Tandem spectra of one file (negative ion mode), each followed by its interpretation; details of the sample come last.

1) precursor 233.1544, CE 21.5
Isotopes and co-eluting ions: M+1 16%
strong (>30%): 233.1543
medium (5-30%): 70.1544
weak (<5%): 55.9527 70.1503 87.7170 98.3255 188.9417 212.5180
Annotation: Best ion formula, uncertain: C15H21O2-. A better scan would help confirm this. RT = 40.8 min

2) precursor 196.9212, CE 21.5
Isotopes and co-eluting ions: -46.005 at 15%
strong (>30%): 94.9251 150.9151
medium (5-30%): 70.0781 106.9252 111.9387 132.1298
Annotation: Likely inorganic or metal-containing ion. RT = 40.9 min

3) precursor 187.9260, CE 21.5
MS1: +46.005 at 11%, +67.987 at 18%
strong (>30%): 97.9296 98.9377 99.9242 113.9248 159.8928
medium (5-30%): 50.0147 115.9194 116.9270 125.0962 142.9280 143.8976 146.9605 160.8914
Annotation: Likely inorganic or metal-containing ion. RT = 40.9 min

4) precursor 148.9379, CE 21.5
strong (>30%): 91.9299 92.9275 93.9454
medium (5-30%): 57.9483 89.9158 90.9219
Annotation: Likely inorganic or metal-containing ion. The spectrum may be mixed. RT = 40.9 min

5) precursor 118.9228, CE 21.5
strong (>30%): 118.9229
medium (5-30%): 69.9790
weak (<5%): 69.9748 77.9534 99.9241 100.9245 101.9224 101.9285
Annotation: Likely inorganic or metal-containing ion. RT = 40.9 min

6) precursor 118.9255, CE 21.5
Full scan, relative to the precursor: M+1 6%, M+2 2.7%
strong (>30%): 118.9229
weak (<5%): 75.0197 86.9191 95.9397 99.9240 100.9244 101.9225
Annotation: Likely inorganic or metal-containing ion. RT = 40.9 min

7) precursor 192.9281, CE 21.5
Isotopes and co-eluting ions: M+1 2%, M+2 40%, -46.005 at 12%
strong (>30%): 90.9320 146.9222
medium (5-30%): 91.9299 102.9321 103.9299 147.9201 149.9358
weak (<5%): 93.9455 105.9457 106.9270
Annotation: Likely inorganic or metal-containing ion. RT = 40.8 min

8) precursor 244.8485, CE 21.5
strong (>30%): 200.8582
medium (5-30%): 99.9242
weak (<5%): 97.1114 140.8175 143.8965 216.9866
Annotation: Likely inorganic or metal-containing ion. RT = 40.9 min

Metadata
Sample origin: Solanum lycopersicum
MS platform: Thermo Q Exactive Plus Orbitrap
Preparation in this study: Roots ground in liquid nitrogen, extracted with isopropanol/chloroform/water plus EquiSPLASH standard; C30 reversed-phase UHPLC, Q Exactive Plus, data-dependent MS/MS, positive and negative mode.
Material: roots
Strain: Moneymaker
Method: C30 reversed phase, negative mode
Extract: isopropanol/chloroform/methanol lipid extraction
Treatment: hypoxia (48 h waterlogging)
Title: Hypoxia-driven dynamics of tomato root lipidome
